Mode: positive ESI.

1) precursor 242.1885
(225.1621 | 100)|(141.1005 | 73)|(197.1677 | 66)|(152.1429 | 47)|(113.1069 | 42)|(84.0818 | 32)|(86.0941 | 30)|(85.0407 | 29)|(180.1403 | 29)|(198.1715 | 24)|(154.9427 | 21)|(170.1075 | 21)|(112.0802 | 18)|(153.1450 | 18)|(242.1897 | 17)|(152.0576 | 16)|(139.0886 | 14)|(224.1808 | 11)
Precursor loses NH3 to 225.1621, CH3NO to 197.1677. Low-mass fragments fit 152.1429 C10H18N+. No confident formula. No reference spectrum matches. RT = 1.6 min

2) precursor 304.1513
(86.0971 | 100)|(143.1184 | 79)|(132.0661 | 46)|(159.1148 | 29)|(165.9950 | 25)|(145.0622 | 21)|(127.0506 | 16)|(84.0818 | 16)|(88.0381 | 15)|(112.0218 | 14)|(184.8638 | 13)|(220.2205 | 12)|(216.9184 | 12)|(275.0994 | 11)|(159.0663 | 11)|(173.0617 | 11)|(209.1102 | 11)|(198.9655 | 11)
Best ion formula, uncertain: C12H22N3O6+. This scan alone may not settle the call. RT = 1.7 min

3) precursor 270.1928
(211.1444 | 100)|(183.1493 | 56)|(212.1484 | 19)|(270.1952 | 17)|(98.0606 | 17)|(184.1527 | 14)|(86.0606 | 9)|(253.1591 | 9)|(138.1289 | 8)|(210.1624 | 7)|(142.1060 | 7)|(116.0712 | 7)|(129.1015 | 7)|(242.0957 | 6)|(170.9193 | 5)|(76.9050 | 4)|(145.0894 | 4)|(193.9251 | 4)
Best ion formula, uncertain: C12H24N5O2+. Confidence 0.58. RT = 1.7 min.
Peak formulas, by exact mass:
m/z 270.1952 C12H24N5O2+ (precursor)
m/z 211.1444 C11H19N2O2+
m/z 183.1493 C10H19N2O+
m/z 129.1015 C6H13N2O+
m/z 116.0712 C5H10NO2+
m/z 98.0606 C5H8NO+
m/z 86.0606 C4H8NO+
Chance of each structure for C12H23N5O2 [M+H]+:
cyclo(L-Leu-Arg), CC(C)CC1NC(=O)C(CCCNC(=N)N)NC1=O: 0.39
CCC(C)C1NC(=O)C(CCCNC(=N)N)NC1=O (in silico): 0.03
none of these: 0.58

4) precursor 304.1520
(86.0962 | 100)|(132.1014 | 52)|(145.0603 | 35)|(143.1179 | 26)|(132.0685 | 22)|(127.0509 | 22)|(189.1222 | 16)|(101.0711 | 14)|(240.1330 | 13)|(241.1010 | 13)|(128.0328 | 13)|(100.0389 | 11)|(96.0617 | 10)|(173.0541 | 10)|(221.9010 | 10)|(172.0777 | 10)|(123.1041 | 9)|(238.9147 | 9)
Ion formula C12H22N3O6+; adduct and structure open. This scan alone may not settle the call. Confidence 0.94. RT = 1.8 min.
Peak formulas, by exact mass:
m/z 240.1330 C11H18N3O3+
m/z 145.0603 C5H9N2O3+
m/z 143.1179 C7H15N2O+
m/z 132.1014 C6H14NO2+
m/z 132.0685 C8H8N2+•
m/z 127.0509 C5H7N2O2+
m/z 101.0711 C4H9N2O+
m/z 100.0389 C4H6NO2+
m/z 86.0962 C5H12N+
Chance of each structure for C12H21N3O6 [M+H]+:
Asp-Gly-Leu, CC(C)CC(NC(=O)CNC(=O)C(N)CC(=O)O)C(=O)O: 0.17
Asp-Gly-Ile, CCC(C)C(NC(=O)CNC(=O)C(N)CC(=O)O)C(=O)O: 0.05
Gly-Asp-Ile, CCC(C)C(NC(=O)C(CC(=O)O)NC(=O)CN)C(=O)O: 0.04
Leu-Gly-Asp, CC(C)CC(N)C(=O)NCC(=O)NC(CC(=O)O)C(=O)O: 0.03
none of these: 0.71

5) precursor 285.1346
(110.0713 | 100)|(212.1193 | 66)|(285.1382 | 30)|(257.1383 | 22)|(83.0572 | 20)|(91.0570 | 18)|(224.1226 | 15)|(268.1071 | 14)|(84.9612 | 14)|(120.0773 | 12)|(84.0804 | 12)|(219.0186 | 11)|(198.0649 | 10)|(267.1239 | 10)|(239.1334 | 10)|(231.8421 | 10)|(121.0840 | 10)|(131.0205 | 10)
Ion C15H17N4O2+, likely [M+H]+ of C15H16N4O2; structure open. Confidence 0.77. RT = 1.9 min.
Peak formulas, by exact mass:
m/z 268.1071 C15H14N3O2+
m/z 267.1239 C15H15N4O+
m/z 257.1383 C14H17N4O+
m/z 212.1193 C13H14N3+
m/z 120.0773 C3H10N3O2+
m/z 110.0713 C5H8N3+
m/z 84.0804 C5H10N+
Chance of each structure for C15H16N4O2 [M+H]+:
CYCLO(-HIS-PHE), O=C1NC(Cc2cnc[nH]2)C(=O)NC1Cc1ccccc1: 0.39
1-benzyl-3-(1H-imidazol-5-ylmethyl)piperazine-2,5-dione, O=C1CN(Cc2ccccc2)C(=O)C(Cc2cnc[nH]2)N1: 0.08
none of these: 0.53

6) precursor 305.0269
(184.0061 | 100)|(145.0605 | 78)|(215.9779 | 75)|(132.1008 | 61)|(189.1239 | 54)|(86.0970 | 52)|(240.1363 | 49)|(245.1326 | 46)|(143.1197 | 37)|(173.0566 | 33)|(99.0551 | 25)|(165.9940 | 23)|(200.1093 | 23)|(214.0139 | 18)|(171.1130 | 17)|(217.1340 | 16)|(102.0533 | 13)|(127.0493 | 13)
Ion formula C10H13N2O5S2+; adduct and structure open. This scan alone may not settle the call. RT = 1.9 min

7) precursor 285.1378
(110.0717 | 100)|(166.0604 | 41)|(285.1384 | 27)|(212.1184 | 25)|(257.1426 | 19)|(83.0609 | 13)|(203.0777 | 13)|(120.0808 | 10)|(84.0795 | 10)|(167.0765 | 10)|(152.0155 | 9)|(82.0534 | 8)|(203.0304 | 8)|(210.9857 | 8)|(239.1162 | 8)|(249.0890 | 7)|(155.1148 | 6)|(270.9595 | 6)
Precursor loses CO to 257.1426. Low-mass fragments fit 120.0808 C8H10N+, 83.0609 C4H7N2+. Tentative formulas, best first: C12H21N4O2S+, score 0.14. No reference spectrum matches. RT = 2.0 min

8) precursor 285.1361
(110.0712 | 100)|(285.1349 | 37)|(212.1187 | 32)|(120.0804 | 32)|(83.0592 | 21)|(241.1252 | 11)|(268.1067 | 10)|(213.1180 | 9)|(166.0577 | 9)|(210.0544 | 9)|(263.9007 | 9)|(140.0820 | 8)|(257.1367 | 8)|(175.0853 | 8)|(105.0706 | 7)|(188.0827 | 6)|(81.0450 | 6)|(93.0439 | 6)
Best ion formula, uncertain: C15H17N4O2+. This scan alone may not settle the call. Confidence 0.71. RT = 2.1 min.
Peak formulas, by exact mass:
m/z 285.1349 C15H17N4O2+ (precursor)
m/z 268.1067 C15H14N3O2+
m/z 212.1187 C13H14N3+
m/z 210.0544 C13H8NO2+
m/z 188.0827 C10H10N3O+
m/z 140.0820 C6H10N3O+
m/z 120.0804 C8H10N+
m/z 110.0712 C5H8N3+
m/z 105.0706 C8H9+
m/z 93.0439 C5H5N2+
m/z 81.0450 C4H5N2+
Chance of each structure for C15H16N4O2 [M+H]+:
CYCLO(-HIS-PHE), O=C1NC(Cc2cnc[nH]2)C(=O)NC1Cc1ccccc1: 0.10
none of these: 0.90

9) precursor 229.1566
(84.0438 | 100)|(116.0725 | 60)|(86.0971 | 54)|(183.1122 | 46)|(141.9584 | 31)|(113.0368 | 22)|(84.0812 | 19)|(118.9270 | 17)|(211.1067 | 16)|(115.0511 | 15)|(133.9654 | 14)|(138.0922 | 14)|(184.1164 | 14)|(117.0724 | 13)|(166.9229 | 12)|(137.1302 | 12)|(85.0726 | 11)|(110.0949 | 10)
Precursor loses C3H9NO2 to 138.0922. Low-mass fragments fit 138.0922 C8H12NO+, 86.0971 C5H12N+, 84.0812 C5H10N+. No confident formula. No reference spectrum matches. RT = 2.1 min

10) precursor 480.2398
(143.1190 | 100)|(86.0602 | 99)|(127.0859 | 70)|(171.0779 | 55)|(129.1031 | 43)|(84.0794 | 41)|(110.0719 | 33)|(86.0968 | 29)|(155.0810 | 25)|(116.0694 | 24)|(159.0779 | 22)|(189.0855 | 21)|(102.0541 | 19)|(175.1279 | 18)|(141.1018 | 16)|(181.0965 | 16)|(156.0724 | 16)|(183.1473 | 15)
Low-mass fragments fit 129.1031 C6H13N2O+, 102.0541 C4H8NO2+, 86.0968 C5H12N+, 86.0602 C4H8NO+. No confident formula. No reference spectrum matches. RT = 2.3 min

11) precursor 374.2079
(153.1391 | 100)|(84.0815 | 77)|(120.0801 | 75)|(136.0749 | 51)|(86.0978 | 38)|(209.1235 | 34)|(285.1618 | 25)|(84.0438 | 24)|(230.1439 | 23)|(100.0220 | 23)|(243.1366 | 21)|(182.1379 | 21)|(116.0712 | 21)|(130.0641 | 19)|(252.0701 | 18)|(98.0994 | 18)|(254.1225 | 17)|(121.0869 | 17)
Low-mass fragments fit 153.1391 C9H17N2+, 121.0869 C5H13O3+, 120.0801 C8H10N+, 116.0712 C5H10NO2+, 84.0815 C5H10N+, 84.0438 C4H6NO+. No confident formula. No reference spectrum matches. RT = 2.6 min

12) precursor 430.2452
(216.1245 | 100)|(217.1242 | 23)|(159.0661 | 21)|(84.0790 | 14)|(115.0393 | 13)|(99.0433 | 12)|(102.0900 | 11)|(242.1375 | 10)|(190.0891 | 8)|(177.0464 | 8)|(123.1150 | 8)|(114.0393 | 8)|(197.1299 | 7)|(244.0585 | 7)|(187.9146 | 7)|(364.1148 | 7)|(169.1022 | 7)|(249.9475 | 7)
Best ion formula, uncertain: C21H36NO8+. This scan alone may not settle the call. RT = 2.8 min

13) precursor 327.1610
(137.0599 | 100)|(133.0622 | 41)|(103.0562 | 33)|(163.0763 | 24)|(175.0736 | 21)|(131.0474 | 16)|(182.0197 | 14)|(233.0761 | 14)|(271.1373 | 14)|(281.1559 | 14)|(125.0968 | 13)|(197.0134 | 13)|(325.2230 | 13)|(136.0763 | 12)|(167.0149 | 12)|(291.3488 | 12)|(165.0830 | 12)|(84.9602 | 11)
Best ion formula, uncertain: C20H23O4+. Much of the strong signal is not assigned to this ion. RT = 3.1 min

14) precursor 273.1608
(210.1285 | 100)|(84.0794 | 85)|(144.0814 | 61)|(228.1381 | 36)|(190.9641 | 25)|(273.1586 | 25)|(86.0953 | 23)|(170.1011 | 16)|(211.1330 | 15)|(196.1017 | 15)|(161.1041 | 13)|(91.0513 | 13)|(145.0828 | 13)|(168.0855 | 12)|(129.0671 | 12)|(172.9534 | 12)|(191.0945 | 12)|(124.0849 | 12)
Best ion formula, uncertain: C16H21N2O2+. This scan alone may not settle the call. RT = 3.2 min

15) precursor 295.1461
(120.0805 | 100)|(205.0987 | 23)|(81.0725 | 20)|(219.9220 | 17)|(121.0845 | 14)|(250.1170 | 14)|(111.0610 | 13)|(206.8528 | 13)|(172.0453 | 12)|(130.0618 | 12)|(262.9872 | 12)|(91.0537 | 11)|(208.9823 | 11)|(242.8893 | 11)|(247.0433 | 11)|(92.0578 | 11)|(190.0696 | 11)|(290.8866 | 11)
Ion formula C18H19N2O2+; adduct and structure open. This scan alone may not settle the call. Much of the strong signal is not assigned to this ion. RT = 3.5 min

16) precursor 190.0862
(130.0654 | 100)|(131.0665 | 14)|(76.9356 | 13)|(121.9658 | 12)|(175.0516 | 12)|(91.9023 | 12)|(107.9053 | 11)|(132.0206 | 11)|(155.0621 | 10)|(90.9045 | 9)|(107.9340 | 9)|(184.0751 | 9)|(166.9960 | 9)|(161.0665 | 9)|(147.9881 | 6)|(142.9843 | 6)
Ion C11H12NO2+, likely [M+H]+ of C11H11NO2; structure open. Confidence 0.85. RT = 3.5 min.
Peak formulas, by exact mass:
m/z 130.0654 C9H8N+

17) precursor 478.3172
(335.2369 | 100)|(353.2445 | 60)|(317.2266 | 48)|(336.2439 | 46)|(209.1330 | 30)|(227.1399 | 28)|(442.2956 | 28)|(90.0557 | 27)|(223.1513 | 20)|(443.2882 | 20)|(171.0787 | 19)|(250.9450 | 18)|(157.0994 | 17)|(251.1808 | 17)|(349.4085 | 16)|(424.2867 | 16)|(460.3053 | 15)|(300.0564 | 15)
Ion formula C27H44NO6+; adduct and structure open. RT = 4.0 min

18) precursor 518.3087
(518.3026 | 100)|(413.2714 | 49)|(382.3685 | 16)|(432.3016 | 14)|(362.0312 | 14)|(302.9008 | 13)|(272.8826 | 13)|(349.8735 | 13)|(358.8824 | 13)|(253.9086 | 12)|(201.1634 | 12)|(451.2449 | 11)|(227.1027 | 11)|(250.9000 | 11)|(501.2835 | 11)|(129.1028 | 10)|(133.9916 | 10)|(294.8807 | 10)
Precursor loses NH3 to 501.2835. Low-mass fragments fit 129.1028 C6H13N2O+. No confident formula. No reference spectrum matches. RT = 4.0 min

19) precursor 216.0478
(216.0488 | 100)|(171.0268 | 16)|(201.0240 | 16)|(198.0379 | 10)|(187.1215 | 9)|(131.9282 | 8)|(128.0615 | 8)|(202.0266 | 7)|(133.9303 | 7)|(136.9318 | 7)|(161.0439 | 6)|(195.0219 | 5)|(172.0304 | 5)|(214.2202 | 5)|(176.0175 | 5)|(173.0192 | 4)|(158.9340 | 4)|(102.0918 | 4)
Ion C12H10NOS+, likely [M+H]+ of C12H9NOS; structure open. RT = 4.3 min

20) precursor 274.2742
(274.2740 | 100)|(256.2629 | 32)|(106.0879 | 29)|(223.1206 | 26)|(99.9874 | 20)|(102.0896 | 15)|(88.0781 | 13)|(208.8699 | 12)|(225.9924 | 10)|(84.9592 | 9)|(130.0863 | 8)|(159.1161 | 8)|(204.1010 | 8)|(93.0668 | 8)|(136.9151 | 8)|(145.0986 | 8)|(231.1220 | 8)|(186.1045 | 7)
Ion formula C16H36NO2+; adduct and structure open. RT = 4.4 min

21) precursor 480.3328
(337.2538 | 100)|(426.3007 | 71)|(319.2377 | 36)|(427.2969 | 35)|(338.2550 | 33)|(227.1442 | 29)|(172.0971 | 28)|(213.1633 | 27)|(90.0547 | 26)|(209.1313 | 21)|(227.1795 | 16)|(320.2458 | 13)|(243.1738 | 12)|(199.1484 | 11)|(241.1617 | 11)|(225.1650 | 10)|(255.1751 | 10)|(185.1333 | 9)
[M+H]+ of C27H45NO6; probably Ala-CA, CC(NC(=O)CCC(C)C1CCC2C3C(O)CC4CC(O)CCC4(C)C3CC(O)C12C)C(=O)O or a near isomer. Class: Steroids and steroid derivatives. Confidence 0.88. RT = 4.4 min.
Peak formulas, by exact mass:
m/z 426.3007 C27H40NO3+
m/z 337.2538 C24H33O+
m/z 255.1751 C18H23O+
m/z 243.1738 C17H23O+
m/z 227.1795 C17H23+
m/z 227.1442 C16H19O+
m/z 225.1650 C17H21+
m/z 213.1633 C16H21+
m/z 209.1313 C16H17+
m/z 199.1484 C15H19+
m/z 185.1333 C14H17+
m/z 172.0971 C8H14NO3+
m/z 90.0547 C3H8NO2+
Chance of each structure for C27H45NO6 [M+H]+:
Ala-CA, CC(NC(=O)CCC(C)C1CCC2C3C(O)CC4CC(O)CCC4(C)C3CC(O)C12C)C(=O)O: 0.17
CC(CCC(=O)NCCC(=O)O)C1CCC2C3C(O)CC4CC(O)CCC4(C)C3CC(O)C12C: 0.03
none of these: 0.80

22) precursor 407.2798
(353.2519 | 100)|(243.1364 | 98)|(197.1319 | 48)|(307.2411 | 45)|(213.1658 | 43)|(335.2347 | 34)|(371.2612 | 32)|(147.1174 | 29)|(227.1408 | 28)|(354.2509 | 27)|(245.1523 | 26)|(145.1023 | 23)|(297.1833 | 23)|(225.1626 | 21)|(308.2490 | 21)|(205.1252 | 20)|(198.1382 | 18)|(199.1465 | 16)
Ion formula C24H39O5+; adduct and structure open. This scan alone may not settle the call. RT = 4.5 min

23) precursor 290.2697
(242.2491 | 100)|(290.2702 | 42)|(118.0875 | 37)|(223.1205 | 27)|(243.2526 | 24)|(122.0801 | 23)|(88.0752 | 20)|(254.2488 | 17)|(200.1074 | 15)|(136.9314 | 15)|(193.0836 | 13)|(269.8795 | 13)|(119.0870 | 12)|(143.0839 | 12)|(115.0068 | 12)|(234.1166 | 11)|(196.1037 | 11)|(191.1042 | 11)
Best ion formula, uncertain: C16H36NO3+. RT = 4.5 min

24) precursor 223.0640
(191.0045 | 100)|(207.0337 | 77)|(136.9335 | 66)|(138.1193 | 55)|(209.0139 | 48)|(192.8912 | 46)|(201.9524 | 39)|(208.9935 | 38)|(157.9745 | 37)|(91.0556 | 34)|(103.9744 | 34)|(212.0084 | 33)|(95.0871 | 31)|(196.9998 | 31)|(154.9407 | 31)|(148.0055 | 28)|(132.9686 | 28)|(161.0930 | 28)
Best ion formula, uncertain: C9H19S3+. This scan alone may not settle the call. Much of the strong signal is not assigned to this ion. RT = 4.6 min

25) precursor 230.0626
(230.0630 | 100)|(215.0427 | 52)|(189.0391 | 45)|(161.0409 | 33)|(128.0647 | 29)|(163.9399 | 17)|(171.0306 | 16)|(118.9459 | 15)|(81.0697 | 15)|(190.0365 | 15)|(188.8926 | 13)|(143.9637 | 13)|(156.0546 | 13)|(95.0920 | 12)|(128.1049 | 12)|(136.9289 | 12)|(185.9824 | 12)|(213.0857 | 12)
Best ion formula, uncertain: C13H12NOS+. This scan alone may not settle the call. Much of the strong signal is not assigned to this ion. RT = 4.7 min

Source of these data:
Species: Clostridium cadaveris
Mass spectrometer: maXis
Preparation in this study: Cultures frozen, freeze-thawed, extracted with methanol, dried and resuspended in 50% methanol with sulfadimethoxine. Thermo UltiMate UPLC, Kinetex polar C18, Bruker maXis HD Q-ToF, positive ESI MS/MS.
Material: bacterial culture
Strain: Clostridium cadaveris CC88A
Time: 72 h anaerobic incubation
Method: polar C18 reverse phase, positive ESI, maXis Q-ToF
Medium: fecal culture medium with bile salts
Extract: methanol
Data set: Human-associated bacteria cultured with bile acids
